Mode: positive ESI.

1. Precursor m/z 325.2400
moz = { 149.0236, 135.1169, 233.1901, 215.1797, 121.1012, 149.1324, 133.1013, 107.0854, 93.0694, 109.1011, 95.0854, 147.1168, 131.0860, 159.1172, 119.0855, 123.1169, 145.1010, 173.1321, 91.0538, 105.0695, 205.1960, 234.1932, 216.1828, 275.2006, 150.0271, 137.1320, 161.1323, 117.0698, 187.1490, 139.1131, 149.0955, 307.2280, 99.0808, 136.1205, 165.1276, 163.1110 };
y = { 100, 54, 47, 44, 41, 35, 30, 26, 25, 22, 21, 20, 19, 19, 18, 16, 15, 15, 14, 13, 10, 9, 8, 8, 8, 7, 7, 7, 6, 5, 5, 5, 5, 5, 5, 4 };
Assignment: Ion formula C19H33O4+; adduct and structure open. Eluted at 1361 s.
Peak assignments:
307.2280 C19H31O3+ (loss of H2O)
275.2006 C18H27O2+ (loss of CH6O2)
233.1901 C16H25O+ (loss of C3H8O3)
215.1797 C16H23+
205.1960 C15H25+
173.1321 C13H17+
165.1276 C11H17O+
163.1110 C11H15O+
161.1323 C12H17+
159.1172 C12H15+
149.1324 C11H17+
149.0955 C10H13O+
147.1168 C11H15+
145.1010 C11H13+
137.1320 C10H17+
135.1169 C10H15+
133.1013 C10H13+
131.0860 C10H11+
123.1169 C9H15+
121.1012 C9H13+
119.0855 C9H11+
117.0698 C9H9+
109.1011 C8H13+
107.0854 C8H11+
105.0695 C8H9+
99.0808 C6H11O+
95.0854 C7H11+
93.0694 C7H9+
91.0538 C7H7+

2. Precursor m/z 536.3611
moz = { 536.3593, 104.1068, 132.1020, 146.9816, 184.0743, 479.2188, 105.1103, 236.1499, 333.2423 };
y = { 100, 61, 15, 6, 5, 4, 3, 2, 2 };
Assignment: Likely LDGCC 20:5, CCC=CCC=CCC=CCC=CCC=CCCCC(=O)OCC(O)COC(OCC[N+](C)(C)C)C(=O)[O-] or a close isomer (C30H49NO7, [M+H]+). This scan alone may not settle the call. Eluted at 1366 s.
Peak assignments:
536.3593 C30H50NO7+ precursor
132.1020 C6H14NO2+
104.1068 C5H14NO+
Structure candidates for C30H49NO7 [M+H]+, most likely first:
0.73 LDGCC 20:5, CCC=CCC=CCC=CCC=CCC=CCCCC(=O)OCC(O)COC(OCC[N+](C)(C)C)C(=O)[O-]
0.27 something else

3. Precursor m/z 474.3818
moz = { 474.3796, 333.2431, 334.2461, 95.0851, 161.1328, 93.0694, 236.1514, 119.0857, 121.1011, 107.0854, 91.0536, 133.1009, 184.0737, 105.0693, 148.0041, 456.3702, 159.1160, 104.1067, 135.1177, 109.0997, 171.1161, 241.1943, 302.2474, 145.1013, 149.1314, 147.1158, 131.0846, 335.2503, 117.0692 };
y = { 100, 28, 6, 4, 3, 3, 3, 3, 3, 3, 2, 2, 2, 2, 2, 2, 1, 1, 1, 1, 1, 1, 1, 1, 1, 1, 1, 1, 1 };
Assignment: Ranked ion formulas (unconfirmed): C26H52NO6+, score 0.82. The first would be C26H51NO6 as [M+H]+. Under C26H52NO6+: assigned ions: 456.3702 C26H50NO5+, 241.1943 C18H25+, 171.1161 C13H15+, 161.1328 C12H17+, 159.1160 C12H15+, 145.1013 C11H13+, 135.1177 C10H15+, 133.1009 C10H13+, 131.0846 C10H11+, 121.1011 C9H13+, 119.0857 C9H11+, 107.0854 C8H11+, 105.0693 C8H9+, 104.1067 C5H14NO+, 95.0851 C7H11+, 93.0694 C7H9+, 91.0536 C7H7+. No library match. Eluted at 1372 s.

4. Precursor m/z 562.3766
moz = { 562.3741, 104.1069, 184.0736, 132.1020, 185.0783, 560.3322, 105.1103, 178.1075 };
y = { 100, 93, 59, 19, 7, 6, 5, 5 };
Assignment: Fragments with one fitting formula: 132.1020 C6H14NO2+, 104.1069 C5H14NO+. Commonly read as 104.1069 (choline), though other structures fit. Ranked ion formulas (unconfirmed): C32H52NO7+, score 0.40. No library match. Eluted at 1373 s.

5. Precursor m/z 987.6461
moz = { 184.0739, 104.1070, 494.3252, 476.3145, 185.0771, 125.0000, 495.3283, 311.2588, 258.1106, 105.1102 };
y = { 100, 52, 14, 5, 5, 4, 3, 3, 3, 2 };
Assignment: Best ion formula, uncertain: C48H97N2O14P2+. Class: Glycerophospholipids. Eluted at 1433 s.
Peak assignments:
184.0739 C5H15NO4P+
125.0000 C2H6O4P+
104.1070 C5H14NO+

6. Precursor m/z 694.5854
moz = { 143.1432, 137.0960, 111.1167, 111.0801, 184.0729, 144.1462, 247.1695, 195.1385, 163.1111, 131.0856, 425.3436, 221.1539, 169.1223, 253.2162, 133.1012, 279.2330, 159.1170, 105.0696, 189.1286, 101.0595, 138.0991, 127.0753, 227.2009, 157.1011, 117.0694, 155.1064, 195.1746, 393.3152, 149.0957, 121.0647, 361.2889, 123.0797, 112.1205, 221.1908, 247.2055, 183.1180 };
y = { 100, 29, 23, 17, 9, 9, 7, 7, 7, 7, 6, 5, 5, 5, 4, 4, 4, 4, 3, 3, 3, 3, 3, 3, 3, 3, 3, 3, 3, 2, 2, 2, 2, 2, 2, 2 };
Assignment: Fragments with one fitting formula: 143.1432 C9H19O+, 137.0960 C9H13O+, 131.0856 C10H11+, 111.1167 C8H15+. Ranked ion formulas (unconfirmed): C38H80NO9+, score 0.34. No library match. Eluted at 1553 s.

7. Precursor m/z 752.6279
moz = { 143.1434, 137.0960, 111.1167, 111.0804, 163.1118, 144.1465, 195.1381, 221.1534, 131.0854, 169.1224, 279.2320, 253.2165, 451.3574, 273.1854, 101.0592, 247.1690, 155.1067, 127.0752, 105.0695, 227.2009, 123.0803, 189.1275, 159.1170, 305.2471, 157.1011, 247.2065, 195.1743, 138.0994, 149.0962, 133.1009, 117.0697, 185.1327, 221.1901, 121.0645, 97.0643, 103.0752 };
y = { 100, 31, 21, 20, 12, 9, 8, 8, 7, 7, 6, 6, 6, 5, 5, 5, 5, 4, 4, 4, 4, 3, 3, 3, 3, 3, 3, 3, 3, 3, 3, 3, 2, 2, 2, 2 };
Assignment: Fragments with one fitting formula: 169.1224 C10H17O2+, 163.1118 C11H15O+, 143.1434 C9H19O+, 137.0960 C9H13O+, 131.0854 C10H11+, 111.1167 C8H15+, 111.0804 C7H11O+. Ranked ion formulas (unconfirmed): C41H86NO10+, score 0.13. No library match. Eluted at 1558 s.

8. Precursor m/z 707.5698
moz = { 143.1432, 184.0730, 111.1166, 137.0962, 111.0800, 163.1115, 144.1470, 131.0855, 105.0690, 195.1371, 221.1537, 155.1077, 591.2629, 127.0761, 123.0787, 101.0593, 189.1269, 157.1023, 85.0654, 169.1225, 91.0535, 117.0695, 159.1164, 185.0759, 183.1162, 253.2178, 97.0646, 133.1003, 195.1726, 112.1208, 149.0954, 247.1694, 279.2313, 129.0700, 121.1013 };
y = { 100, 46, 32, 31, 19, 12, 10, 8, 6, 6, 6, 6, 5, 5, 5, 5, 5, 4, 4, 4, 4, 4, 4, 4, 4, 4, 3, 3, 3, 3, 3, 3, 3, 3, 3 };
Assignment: Fragments with one fitting formula: 143.1432 C9H19O+, 137.0962 C9H13O+, 131.0855 C10H11+, 111.1166 C8H15+. No confident formula. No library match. Eluted at 1559 s.

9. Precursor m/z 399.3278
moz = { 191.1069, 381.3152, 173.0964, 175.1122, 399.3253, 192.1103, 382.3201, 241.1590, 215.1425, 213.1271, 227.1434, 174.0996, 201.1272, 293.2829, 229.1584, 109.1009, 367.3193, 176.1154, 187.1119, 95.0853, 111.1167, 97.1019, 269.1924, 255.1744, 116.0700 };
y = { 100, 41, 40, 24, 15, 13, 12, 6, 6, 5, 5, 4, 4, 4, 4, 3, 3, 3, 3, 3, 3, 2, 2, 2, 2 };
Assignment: Likely formula C27H42O2 ([M+H]+, ion C27H43O2+). Class: Steroids and steroid derivatives. Eluted at 1583 s.
Peak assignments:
399.3253 C27H43O2+ precursor
381.3152 C27H41O+ (loss of H2O)
293.2829 C20H37O+
241.1590 C17H21O+
227.1434 C16H19O+
215.1425 C15H19O+
213.1271 C15H17O+
201.1272 C14H17O+
191.1069 C12H15O2+
175.1122 C12H15O+
173.0964 C12H13O+
Structure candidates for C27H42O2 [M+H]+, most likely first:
0.44 CC(C)CCCC(C)C1CCC2C3=C(CCC21C)C1(C)CCC(O)CC1=CC3=O
0.06 CC1=C(C=CC2=CCCC3(C)C2CCC3C(C)CCCC(C)C)CC(O)CC1=O
0.50 something else

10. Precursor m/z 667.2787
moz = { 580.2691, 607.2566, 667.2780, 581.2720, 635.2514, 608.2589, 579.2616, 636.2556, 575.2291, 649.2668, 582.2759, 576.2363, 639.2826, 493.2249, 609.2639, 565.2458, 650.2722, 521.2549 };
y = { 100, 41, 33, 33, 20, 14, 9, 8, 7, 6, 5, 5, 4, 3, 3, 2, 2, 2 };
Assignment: Likely formula C37H38N4O8 ([M+H]+, ion C37H39N4O8+). Class: Tetrapyrroles and derivatives. This scan alone may not settle the call. Eluted at 1584 s.
Peak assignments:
667.2780 C37H39N4O8+ precursor
649.2668 C37H37N4O7+ (loss of H2O)
635.2514 C36H35N4O7+ (loss of CH4O)
607.2566 C35H35N4O6+ (loss of C2H4O2)
580.2691 C36H38NO6+ (loss of CHN3O2)
579.2616 C34H35N4O5+ (loss of C3H4O3)
575.2291 C34H31N4O5+ (loss of C3H8O3)

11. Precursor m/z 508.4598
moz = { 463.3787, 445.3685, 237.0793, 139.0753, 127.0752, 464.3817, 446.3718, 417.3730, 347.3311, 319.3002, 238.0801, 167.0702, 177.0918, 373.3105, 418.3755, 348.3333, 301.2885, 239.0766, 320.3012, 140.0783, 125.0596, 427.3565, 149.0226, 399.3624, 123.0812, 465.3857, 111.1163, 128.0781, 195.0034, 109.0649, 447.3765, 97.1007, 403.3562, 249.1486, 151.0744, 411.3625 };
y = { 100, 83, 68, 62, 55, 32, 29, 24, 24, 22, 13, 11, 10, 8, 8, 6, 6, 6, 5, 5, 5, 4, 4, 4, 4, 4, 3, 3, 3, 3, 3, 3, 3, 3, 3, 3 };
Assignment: Fragments with one fitting formula: 127.0752 C7H11O2+, 125.0596 C7H9O2+. No confident formula. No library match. Eluted at 1594 s.

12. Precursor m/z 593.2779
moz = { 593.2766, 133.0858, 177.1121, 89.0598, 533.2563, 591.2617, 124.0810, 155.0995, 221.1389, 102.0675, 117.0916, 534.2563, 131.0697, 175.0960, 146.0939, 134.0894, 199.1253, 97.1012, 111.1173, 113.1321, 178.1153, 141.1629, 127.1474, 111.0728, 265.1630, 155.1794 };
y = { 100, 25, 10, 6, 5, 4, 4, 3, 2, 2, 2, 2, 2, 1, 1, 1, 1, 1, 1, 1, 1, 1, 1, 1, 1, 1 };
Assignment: Fragments with one fitting formula: 133.0858 C6H13O3+, 117.0916 C6H13O2+, 89.0598 C4H9O2+. Commonly read as 133.0858 (polyethylene glycol unit), 89.0598 (polyethylene glycol unit), though other structures fit. No confident formula. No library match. Eluted at 1607 s.

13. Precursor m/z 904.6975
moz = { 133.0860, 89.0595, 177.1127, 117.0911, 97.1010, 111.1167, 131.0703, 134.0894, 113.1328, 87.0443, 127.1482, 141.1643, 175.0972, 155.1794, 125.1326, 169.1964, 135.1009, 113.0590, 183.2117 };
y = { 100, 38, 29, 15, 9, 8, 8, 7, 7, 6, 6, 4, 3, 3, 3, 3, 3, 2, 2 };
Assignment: [M+NH4]+ of C46H94O15; a weak lead is CCCCCCCCCCCCCCCCCCOCCOCCOCCOCCOCCOCCOCCOCCOCCOCCOCCOCCOCCOCCO or something close to it. Eluted at 1614 s.
Peak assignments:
177.1127 C8H17O4+
141.1643 C10H21+
133.0860 C6H13O3+
131.0703 C6H11O3+
127.1482 C9H19+
117.0911 C6H13O2+
113.1328 C8H17+
111.1167 C8H15+
97.1010 C7H13+
89.0595 C4H9O2+
87.0443 C4H7O2+
Structure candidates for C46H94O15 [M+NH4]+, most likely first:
0.57 CCCCCCCCCCCCCCCCCCOCCOCCOCCOCCOCCOCCOCCOCCOCCOCCOCCOCCOCCOCCO
0.43 something else

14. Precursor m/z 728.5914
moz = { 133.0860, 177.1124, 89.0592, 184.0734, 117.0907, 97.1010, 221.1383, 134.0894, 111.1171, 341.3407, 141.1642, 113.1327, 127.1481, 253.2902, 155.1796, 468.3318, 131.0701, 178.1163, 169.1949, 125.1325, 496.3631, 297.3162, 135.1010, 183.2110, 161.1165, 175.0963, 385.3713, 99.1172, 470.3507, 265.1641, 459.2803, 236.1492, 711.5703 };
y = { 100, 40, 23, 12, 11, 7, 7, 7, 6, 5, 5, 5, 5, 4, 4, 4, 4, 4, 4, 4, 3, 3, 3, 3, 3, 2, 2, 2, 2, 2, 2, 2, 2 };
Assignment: [M+NH4]+ of C38H78O11; a weak lead is CCCCCCCCCCCCCCCCCCOCCOCCOCCOCCOCCOCCOCCOCCOCCOCCO or something close to it. Class: Organooxygen compounds. Eluted at 1621 s.
Peak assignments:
341.3407 C22H45O2+
253.2902 C18H37+
184.0734 C9H12O4+•
155.1796 C11H23+
141.1642 C10H21+
127.1481 C9H19+
117.0907 C6H13O2+
113.1327 C8H17+
111.1171 C8H15+
97.1010 C7H13+
Structure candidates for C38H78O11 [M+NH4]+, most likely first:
0.59 CCCCCCCCCCCCCCCCCCOCCOCCOCCOCCOCCOCCOCCOCCOCCOCCO
0.41 something else

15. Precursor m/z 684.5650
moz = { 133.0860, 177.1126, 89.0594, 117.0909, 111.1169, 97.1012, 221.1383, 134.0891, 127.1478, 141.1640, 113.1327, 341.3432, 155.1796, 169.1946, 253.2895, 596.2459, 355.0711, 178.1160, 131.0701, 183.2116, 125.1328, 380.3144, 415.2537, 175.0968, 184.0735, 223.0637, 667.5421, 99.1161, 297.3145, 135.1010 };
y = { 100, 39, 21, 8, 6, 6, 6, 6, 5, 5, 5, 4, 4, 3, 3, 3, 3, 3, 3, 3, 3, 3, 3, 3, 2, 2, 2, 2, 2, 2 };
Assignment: [M+NH4]+ of C36H74O10; a weak lead is CCCCCCCCCCCCCCCCCCOCCOCCOCCOCCOCCOCCOCCOCCOCCO or something close to it. Class: Organooxygen compounds. Eluted at 1622 s.
Peak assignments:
141.1640 C10H21+
127.1478 C9H19+
117.0909 C6H13O2+
113.1327 C8H17+
111.1169 C8H15+
97.1012 C7H13+
Structure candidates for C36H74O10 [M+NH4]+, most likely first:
0.58 CCCCCCCCCCCCCCCCCCOCCOCCOCCOCCOCCOCCOCCOCCOCCO
0.42 something else

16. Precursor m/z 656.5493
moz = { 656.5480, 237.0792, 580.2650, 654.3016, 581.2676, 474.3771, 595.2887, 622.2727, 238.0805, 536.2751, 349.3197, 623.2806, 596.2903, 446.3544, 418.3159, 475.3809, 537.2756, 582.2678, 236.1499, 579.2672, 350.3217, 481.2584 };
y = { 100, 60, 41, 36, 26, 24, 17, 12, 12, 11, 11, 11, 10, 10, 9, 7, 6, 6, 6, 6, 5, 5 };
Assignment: Ion formula C38H74NO7+; adduct and structure open. This scan alone may not settle the call. Eluted at 1655 s.

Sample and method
Source given for the study: freshwater phytoplankton environmental sample
Acquired on: impact
Material: plankton net biomass from pond surface water
Method: C18 reversed-phase, ESI positive, Bruker Impact HD QTOF
Extract: 75% methanol in water
Setting: eutrophic fishpond
Data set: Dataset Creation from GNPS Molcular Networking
